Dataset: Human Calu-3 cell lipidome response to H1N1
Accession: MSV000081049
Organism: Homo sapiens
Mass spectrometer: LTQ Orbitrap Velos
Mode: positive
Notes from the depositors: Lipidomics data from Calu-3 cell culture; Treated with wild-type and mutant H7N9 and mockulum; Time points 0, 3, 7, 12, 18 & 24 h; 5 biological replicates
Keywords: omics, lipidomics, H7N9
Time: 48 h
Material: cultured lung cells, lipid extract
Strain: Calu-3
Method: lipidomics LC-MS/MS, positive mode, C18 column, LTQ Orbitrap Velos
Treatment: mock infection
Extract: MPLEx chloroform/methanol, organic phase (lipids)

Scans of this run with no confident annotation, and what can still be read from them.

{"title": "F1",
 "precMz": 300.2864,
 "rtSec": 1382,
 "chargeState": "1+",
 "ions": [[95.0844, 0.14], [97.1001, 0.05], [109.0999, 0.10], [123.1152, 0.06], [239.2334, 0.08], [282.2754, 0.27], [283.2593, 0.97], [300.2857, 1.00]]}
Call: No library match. Formula: undetermined. Neutral losses: NH3 to 283.2593, H2O to 282.2754.

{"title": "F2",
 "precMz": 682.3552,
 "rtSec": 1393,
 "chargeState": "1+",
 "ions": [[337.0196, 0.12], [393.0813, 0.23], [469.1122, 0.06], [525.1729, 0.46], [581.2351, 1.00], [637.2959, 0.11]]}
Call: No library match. Formula candidates: C36H53NNaO10+, score 0.21. Neutral losses: C2H7N to 637.2959.

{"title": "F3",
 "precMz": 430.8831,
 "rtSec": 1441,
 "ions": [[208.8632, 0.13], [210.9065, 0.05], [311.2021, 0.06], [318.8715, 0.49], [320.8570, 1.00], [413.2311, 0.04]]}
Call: Likely inorganic or metal-containing ion. This scan alone may not settle the call.

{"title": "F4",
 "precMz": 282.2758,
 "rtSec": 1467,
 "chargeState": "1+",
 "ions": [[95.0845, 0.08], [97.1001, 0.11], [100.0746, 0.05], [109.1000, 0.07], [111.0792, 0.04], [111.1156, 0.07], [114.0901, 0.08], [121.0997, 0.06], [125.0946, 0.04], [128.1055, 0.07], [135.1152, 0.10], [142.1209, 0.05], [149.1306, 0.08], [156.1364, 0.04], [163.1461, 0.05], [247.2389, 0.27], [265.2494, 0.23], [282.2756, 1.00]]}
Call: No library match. Formula: undetermined. Neutral losses: NH3 to 265.2494, H2O + NH3 to 247.2389.

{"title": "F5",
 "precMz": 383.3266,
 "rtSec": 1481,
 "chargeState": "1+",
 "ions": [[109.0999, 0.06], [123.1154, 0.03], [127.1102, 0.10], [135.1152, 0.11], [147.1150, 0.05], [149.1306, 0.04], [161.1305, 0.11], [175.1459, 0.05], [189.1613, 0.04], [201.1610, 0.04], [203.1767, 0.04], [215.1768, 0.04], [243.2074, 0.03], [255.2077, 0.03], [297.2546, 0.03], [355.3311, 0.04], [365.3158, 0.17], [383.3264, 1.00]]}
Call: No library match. Formula: undetermined. Neutral losses: H2O to 365.3158, CO to 355.3311.

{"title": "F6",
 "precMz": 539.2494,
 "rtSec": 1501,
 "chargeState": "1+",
 "ions": [[107.0479, 0.39], [117.0684, 0.04], [131.0476, 0.04], [131.0839, 0.12], [133.0632, 0.04, "C7H10NaO+"], [145.0629, 0.03], [159.0783, 1.00], [175.0131, 0.24], [184.0708, 0.12], [231.0749, 0.14]]}
Call: Siponimod, CCc1cc(C(C)=NOCc2ccc(C3CCCCC3)c(C(F)(F)F)c2)ccc1CN1CC(C(=O)O)C1; C29H35F3N2O3, [M+Na]+. No standard was run. Likely class: Benzene and substituted derivatives. This scan alone may not settle the call.
Structure candidates for C29H35F3N2O3 [M+Na]+, most likely first: Siponimod, CCc1cc(C(C)=NOCc2ccc(C3CCCCC3)c(C(F)(F)F)c2)ccc1CN1CC(C(=O)O)C1: 0.92; something else: 0.08

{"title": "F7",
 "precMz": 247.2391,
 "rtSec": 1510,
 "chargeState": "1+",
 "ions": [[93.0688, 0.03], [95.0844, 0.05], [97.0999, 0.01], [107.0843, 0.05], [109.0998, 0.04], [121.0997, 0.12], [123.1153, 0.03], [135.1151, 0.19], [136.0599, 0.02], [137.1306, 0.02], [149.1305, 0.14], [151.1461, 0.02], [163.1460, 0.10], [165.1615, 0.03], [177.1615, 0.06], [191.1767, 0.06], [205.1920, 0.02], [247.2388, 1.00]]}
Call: Ion formula probably C16H32Na+. This ion alone may not settle the call.

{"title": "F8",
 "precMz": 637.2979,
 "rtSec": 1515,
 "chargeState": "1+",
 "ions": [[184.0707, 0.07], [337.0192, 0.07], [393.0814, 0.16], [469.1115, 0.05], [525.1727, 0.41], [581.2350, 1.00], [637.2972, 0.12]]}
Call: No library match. Formula candidates: C34H46NaO10+, score 0.40. Neutral losses: C4H8 to 581.2350.

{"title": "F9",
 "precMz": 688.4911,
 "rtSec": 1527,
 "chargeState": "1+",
 "ions": [[184.0376, 0.04], [397.3230, 0.14], [415.2019, 0.23], [431.2551, 0.07, "C22H40O6P+"], [432.1087, 0.06], [483.5129, 0.13, "C32H67O2+"], [498.3119, 0.04], [503.4850, 0.08, "C34H63O2+ loss of C3H8NO6P"], [602.4977, 0.03], [626.8397, 0.04], [627.4400, 0.06, "C35H64O7P+ loss of C2H7NO"], [628.4048, 0.03], [629.2933, 0.05], [632.2919, 0.04], [653.5731, 0.37], [670.5422, 0.23], [671.4858, 1.00, "C37H70NO7P+•"], [672.1201, 0.03]]}
Call: Ion formula probably C37H71NO8P+.

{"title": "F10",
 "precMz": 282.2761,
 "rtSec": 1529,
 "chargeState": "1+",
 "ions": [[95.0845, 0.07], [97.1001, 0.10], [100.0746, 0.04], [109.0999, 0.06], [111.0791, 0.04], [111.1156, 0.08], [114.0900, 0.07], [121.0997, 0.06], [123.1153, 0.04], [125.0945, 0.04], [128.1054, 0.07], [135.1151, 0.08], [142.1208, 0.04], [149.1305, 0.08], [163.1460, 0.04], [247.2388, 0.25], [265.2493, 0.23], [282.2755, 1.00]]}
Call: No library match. Formula: undetermined. Neutral losses: NH3 to 265.2493, H2O + NH3 to 247.2388.

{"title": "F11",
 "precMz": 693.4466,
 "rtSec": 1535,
 "ions": [[184.0304, 0.08], [437.1883, 0.32], [438.3189, 0.05], [504.6899, 0.06], [505.3698, 1.00, "C34H49O3+ loss of C3H18NaO5P"], [506.3873, 0.15], [519.4557, 0.04], [608.3685, 0.04], [633.5693, 0.05], [635.4422, 0.09], [657.6550, 0.04], [661.5022, 0.03], [674.8019, 0.04], [675.5191, 0.20], [676.4813, 0.10]]}
Call: Ion formula probably C37H67NaO8P+. This ion alone may not settle the call.

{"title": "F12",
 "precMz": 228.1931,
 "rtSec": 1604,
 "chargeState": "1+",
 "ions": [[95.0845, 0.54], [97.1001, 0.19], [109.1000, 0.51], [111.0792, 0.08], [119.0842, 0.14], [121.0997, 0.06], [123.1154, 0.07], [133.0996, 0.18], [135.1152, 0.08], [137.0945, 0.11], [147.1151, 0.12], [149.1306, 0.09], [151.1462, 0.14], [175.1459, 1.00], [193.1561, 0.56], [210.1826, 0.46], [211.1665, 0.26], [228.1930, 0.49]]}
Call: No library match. Formula: undetermined. Neutral losses: NH3 to 211.1665, H2O to 210.1826, H2O + NH3 to 193.1561.

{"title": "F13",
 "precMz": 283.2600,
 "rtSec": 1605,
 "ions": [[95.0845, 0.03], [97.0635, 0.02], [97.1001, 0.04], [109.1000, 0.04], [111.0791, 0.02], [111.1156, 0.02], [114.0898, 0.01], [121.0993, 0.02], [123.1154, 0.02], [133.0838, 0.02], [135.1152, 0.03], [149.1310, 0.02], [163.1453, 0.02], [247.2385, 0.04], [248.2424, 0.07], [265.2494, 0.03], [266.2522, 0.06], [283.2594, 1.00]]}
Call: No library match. Formula: undetermined. Neutral losses: H2O to 265.2494, 2 H2O to 247.2385.

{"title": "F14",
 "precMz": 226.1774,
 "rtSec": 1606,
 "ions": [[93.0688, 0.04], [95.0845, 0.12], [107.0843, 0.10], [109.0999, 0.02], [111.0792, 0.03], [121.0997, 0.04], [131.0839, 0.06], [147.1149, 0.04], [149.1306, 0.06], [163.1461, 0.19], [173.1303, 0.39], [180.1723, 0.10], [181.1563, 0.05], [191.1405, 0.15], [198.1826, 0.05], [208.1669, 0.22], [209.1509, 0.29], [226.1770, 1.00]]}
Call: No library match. Formula: undetermined. Neutral losses: NH3 to 209.1509, H2O to 208.1669, H2O + NH3 to 191.1405, CH2O2 to 180.1723.

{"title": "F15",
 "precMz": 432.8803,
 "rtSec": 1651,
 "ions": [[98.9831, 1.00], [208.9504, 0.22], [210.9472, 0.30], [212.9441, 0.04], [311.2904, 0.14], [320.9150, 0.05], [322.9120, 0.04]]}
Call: Likely inorganic or metal-containing ion.

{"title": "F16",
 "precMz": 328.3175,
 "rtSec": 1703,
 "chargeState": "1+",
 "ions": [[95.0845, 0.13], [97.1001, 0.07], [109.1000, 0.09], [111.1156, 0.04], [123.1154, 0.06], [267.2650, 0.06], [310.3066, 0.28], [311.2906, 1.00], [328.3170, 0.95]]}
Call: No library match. Formula: undetermined. Neutral losses: NH3 to 311.2906, H2O to 310.3066.

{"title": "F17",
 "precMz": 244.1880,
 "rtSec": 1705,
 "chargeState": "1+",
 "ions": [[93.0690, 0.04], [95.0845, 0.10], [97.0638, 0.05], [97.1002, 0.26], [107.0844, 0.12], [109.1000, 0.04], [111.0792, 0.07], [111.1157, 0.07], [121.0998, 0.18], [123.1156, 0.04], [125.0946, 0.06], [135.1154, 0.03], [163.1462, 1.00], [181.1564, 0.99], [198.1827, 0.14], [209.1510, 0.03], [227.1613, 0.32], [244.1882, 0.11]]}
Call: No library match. Formula: undetermined. Neutral losses: NH3 to 227.1613, CH2O2 to 198.1827.

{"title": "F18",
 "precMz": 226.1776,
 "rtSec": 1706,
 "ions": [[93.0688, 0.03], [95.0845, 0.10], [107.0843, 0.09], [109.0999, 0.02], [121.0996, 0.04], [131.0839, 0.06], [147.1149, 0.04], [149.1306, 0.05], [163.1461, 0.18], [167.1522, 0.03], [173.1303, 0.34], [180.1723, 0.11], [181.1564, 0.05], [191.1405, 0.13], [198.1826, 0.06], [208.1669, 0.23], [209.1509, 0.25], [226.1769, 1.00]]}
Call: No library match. Formula candidates: C11H25NNaO2+, score 0.19. Neutral losses: NH3 to 209.1509, H2O to 208.1669, H2O + NH3 to 191.1405, CH2O2 to 180.1723.

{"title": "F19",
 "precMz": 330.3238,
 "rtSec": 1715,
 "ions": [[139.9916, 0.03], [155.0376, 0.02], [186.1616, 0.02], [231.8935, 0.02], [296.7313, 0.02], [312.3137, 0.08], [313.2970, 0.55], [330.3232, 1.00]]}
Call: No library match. Formula: undetermined. Neutral losses: NH3 to 313.2970, H2O to 312.3137.

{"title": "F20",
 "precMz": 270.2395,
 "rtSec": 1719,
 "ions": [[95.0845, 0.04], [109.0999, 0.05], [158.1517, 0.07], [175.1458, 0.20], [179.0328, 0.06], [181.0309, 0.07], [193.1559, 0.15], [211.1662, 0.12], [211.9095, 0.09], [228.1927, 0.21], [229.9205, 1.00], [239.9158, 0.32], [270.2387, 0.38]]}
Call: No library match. Formula: undetermined. Neutral losses: C3H6 to 228.1927, C3H9N to 211.1662.

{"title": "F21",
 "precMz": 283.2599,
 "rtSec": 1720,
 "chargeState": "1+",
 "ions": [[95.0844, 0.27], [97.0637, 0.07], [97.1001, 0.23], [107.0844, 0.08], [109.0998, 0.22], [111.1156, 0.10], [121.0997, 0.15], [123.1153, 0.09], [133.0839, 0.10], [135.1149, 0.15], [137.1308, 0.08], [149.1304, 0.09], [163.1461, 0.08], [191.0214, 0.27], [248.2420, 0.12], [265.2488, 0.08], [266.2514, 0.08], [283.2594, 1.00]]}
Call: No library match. Formula: undetermined. Neutral losses: H2O to 265.2488.

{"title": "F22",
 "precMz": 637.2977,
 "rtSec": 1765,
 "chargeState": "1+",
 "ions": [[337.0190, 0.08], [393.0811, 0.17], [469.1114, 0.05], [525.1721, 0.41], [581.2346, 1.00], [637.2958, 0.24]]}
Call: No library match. Formula candidates: C31H45N2O12+, score 0.12. Neutral losses: C4H8 to 581.2346.

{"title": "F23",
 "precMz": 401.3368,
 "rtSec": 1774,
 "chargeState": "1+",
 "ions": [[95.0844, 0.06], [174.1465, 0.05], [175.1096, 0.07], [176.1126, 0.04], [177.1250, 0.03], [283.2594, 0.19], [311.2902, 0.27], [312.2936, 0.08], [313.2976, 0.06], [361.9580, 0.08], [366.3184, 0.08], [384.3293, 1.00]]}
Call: Ion formula probably C22H45N2O4+. The call may need more than this one scan. Much of the strong signal is not assigned to this ion.

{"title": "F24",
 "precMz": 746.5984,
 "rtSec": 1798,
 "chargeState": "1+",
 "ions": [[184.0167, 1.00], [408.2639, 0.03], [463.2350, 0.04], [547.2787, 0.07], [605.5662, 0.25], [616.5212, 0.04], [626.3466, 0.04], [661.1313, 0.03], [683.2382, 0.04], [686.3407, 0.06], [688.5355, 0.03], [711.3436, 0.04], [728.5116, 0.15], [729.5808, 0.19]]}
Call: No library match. Formula candidates: C42H86NO5P2+, score 0.10.

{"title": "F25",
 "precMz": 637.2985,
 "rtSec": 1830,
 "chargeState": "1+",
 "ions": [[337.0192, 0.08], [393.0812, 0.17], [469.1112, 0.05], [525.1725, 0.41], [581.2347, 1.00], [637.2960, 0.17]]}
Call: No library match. Formula candidates: C34H46NaO10+, score 0.40. Neutral losses: C4H8 to 581.2347.
